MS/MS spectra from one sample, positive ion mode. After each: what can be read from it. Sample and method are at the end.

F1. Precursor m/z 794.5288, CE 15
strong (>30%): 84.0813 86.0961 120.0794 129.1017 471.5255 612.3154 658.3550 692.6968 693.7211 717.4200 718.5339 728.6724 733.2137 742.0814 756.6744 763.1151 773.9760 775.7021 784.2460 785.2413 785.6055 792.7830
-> Reads as multiply charged ion. This ion alone may not settle the call. The spectrum may be mixed. Elutes at 882 s.

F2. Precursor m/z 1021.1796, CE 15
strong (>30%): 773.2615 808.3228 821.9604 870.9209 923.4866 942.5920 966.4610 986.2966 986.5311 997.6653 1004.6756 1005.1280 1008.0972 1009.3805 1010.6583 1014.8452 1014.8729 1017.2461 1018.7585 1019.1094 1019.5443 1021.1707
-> Reads as multiply charged ion. This ion alone may not settle the call. The spectrum may be mixed. Elutes at 880 s.

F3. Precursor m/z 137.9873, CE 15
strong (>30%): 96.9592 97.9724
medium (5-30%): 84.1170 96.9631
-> Reads as inorganic or metal-containing ion. A better scan would help confirm this. Elutes at 891 s.

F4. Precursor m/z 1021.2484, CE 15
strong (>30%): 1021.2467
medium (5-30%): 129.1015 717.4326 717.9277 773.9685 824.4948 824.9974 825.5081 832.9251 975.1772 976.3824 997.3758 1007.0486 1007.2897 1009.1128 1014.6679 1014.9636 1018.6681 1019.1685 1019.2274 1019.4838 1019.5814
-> Reads as multiply charged ion. This ion alone may not settle the call. The spectrum may be mixed. Elutes at 874 s.

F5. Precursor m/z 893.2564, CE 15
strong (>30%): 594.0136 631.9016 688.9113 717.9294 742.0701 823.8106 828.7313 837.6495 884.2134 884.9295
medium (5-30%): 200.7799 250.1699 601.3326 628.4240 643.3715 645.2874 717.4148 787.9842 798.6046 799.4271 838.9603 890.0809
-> Unassigned. The spectrum may be mixed. Elutes at 888 s.

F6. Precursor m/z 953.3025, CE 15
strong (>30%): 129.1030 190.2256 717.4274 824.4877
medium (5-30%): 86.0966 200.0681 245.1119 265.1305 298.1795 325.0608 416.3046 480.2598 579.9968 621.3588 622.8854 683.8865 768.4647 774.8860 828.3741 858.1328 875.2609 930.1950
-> Unassigned. The spectrum may be mixed. Elutes at 888 s.

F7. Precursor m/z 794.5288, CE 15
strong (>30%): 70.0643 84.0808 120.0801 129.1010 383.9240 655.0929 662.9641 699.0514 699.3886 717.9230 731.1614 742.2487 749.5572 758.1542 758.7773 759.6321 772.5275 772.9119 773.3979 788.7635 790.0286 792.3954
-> Reads as multiply charged ion. This ion alone may not settle the call. The spectrum may be mixed. Elutes at 883 s.

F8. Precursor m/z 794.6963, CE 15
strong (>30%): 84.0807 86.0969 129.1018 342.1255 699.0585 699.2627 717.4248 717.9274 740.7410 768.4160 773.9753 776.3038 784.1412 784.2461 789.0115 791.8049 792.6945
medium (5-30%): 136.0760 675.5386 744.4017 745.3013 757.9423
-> Unassigned. The spectrum may be mixed. Elutes at 879 s.

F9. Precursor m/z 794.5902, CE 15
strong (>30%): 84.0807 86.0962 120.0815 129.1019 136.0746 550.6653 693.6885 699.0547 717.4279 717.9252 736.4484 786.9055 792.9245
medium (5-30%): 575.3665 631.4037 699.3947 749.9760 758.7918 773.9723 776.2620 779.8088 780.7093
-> Reads as multiply charged ion. This ion alone may not settle the call. The spectrum may be mixed. Elutes at 876 s.

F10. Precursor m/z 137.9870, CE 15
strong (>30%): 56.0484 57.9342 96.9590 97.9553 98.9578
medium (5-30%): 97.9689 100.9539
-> Reads as inorganic or metal-containing ion. A better scan would help confirm this. Elutes at 895 s.

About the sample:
MS platform: Waters SYNAPT G2-S
